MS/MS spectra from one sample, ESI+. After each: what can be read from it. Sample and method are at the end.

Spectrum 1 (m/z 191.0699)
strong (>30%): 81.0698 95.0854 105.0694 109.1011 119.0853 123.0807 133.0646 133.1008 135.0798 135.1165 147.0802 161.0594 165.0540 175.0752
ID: Best ion formula, uncertain: C11H11O3+. This spectrum alone may not be enough to confirm it. (p = 0.82). tR 0.2 min.
Peak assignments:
105.0694 C8H9+ (loss of C3H2O3)
119.0853 C9H11+ (loss of C2O3)
133.0646 C9H9O+ (loss of C2H2O2)
135.0798 C9H11O+ (loss of C2O2)
147.0802 C10H11O+ (loss of CO2)
161.0594 C10H9O2+ (loss of CH2O)
165.0540 C9H9O3+ (loss of C2H2)

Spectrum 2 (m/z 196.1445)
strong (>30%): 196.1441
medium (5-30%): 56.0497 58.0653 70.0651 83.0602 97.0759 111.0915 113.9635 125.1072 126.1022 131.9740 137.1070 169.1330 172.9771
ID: Best ion formula, uncertain: C10H18N3O+. This spectrum alone may not be enough to confirm it. (p = 0.71). tR 0.2 min.
Peak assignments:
56.0497 C3H6N+
58.0653 C3H8N+
70.0651 C4H8N+
83.0602 C4H7N2+
97.0759 C5H9N2+ (loss of C5H9NO)
111.0915 C6H11N2+ (loss of C4H7NO)
125.1072 C7H13N2+ (loss of C3H5NO)
126.1022 C6H12N3+ (loss of C4H6O)
137.1070 C8H13N2+ (loss of C2H5NO)
169.1330 C9H17N2O+ (loss of HCN)
196.1441 C10H18N3O+ precursor

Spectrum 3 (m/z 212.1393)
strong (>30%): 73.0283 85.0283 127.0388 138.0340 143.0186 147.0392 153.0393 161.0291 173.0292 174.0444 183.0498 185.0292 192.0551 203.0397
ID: By mass alone: 85.0283 C4H5O2+, 73.0283 C3H5O2+. tR 0.2 min.

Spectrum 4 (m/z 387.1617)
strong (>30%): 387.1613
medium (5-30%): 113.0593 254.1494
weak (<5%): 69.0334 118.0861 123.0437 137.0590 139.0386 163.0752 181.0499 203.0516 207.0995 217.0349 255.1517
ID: Losses from the precursor: C6H12O6 to 207.0995. By mass alone: 139.0386 C7H7O3+, 123.0437 C7H7O2+, 118.0861 C5H12NO2+, 113.0593 C6H9O2+, 69.0334 C4H5O+. tR 1.6 min.

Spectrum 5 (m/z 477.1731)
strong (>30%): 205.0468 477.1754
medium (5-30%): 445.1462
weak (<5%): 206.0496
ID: C22H30NaO10+; most likely C22H30O10 as [M+Na]+. No structure assigned. (p = 0.71). tR 2.6 min.
Candidates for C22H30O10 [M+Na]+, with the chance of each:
7% COc1cc(O)cc(C(OC)C(CO)Oc2c(OC)cc(C(O)C(O)CO)cc2OC)c1
3% COc1cc(C(O)C(CO)Oc2c(OC)cc(CC(O)CO)cc2OC)cc(OC)c1O
90% other
Peak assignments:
205.0468 C9H10NaO4+
445.1462 C21H26NaO9+ (loss of CH4O)
477.1754 C22H30NaO10+ precursor

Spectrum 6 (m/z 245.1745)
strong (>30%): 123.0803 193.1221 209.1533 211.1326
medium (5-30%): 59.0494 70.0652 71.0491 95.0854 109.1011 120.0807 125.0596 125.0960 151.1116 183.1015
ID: Losses from the precursor: 2 H2O to 209.1533. By mass alone: 125.0960 C8H13O+, 120.0807 C8H10N+, 109.1011 C8H13+, 95.0854 C7H11+, 71.0491 C4H7O+, 70.0652 C4H8N+, 59.0494 C3H7O+. tR 3.1 min.

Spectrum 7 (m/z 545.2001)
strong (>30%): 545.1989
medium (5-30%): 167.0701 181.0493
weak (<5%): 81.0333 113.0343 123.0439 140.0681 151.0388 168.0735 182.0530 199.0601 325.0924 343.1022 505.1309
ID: By mass alone: 167.0701 C9H11O3+, 81.0333 C5H5O+. Candidate ion formulas, none certain: C27H30N4NaO7+ (score 0.14, explains 94%). tR 3.1 min.

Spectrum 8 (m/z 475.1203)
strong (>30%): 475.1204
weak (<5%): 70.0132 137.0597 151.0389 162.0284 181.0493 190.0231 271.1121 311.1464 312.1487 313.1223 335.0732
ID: Tentatively COc1cc(C(=O)OCC2OC(Oc3ccc(O)cc3OC)C(O)C(O)C2O)ccc1O or a related isomer (C21H24O11, [M+Na]+). (p = 0.52). tR 3.2 min.
Candidates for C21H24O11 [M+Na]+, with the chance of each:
18% COc1cc(C(=O)OCC2OC(Oc3ccc(O)cc3OC)C(O)C(O)C2O)ccc1O
5% COc1cc(OC2OC(COC(=O)c3ccc(O)c(OC)c3)C(O)C(O)C2O)ccc1O
77% other
Peak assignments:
137.0597 C8H9O2+
151.0389 C8H7O3+
162.0284 C7H7NaO3+•
181.0493 C9H9O4+
190.0231 C8H7NaO4+•
271.1121 C20H15O+
335.0732 C14H16NaO8+
475.1204 C21H24NaO11+ precursor

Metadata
Source given for the study: built environment
Instrument: Q Exactive
Method: C18 positive ESI Q Exactive Plus
Extract: 50% ethanol
Study: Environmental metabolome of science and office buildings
